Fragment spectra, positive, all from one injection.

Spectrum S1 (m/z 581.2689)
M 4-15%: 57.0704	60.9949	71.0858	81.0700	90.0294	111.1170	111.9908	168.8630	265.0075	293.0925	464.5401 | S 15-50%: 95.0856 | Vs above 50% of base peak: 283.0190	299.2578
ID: Low-mass fragments fit 111.1170 C8H15+, 95.0856 C7H11+, 81.0700 C6H9+, 71.0858 C5H11+, 57.0704 C4H9+. RT = 290 s

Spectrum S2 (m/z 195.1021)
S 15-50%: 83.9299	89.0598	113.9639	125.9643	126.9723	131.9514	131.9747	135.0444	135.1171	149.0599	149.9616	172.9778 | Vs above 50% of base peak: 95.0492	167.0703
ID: Likely formula C11H14O3 ([M+H]+, ion C11H15O3+). RT = 292 s

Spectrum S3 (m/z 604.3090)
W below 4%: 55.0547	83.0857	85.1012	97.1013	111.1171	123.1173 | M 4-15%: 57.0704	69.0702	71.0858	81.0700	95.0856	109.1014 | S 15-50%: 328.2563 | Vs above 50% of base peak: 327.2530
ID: Probably PI 16:0, C25H47O13P, as [M+NH4]+. RT = 304 s.
Assigned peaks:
- 327.2530: C19H35O4+
- 109.1014: C8H13+
- 95.0856: C7H11+
- 81.0700: C6H9+
- 71.0858: C5H11+
- 69.0702: C5H9+
- 57.0704: C4H9+

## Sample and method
Organism: Bacteroides salanitronis
Acquired on: Q Exactive
Preparation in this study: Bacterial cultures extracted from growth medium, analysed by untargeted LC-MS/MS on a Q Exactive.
Run details: strain: G000190575 | Phocaeicola salanitronis DSM 18170; treatment: no bile acids (control); time: 72 h; material: bacterial culture
Data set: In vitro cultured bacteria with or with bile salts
